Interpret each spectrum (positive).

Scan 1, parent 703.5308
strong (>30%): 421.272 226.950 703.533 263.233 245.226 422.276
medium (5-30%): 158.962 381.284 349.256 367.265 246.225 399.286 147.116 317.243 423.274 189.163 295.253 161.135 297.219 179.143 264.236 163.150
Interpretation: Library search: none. Formula: undetermined. By mass alone: 147.116 C11H15+. Retention time: 10.8 min.

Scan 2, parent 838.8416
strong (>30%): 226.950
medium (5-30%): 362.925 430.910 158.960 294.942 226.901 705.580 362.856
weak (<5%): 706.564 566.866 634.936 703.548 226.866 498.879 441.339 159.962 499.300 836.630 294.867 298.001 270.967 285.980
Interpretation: Likely salt cluster ion: C12H8O20F6Na11+. Retention time: 10.8 min.

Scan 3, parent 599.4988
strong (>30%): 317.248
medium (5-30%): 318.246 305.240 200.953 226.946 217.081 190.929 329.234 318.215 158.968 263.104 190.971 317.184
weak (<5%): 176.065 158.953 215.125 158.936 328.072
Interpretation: Peaks explained: 317.248 C21H33O2+, 217.081 C11H14NaO3+. Ion C37H68NaO4+, likely [M+Na]+ of C37H68O4; structure open. Retention time: 10.7 min.
Chance of each structure for C37H68O4 [M+Na]+: 8-[(Z)-octadec-9-enoyl]oxynonadec-9-enoic acid, CCCCCCCCC=CCCCCCCCC(=O)OC(C=CCCCCCCCCC)CCCCCCC(=O)O (19%); methyl (Z,12R)-12-[(Z)-octadec-9-enoyl]oxyoctadec-9-enoate, CCCCCCCCC=CCCCCCCCC(=O)OC(CC=CCCCCCCCC(=O)OC)CCCCCC (9%); 9-[(9Z,12Z)-nonadeca-9,12-dienoyl]oxyoctadecanoic acid, CCCCCCC=CCC=CCCCCCCCC(=O)OC(CCCCCCCCC)CCCCCCCC(=O)O (5%); something else (67%)

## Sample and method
Source given for the study: animalia
MS platform: maXis
Preparation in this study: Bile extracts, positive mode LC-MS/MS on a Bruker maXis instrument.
Sample: method: positive mode LC-MS/MS, maXis; material: bile
Project: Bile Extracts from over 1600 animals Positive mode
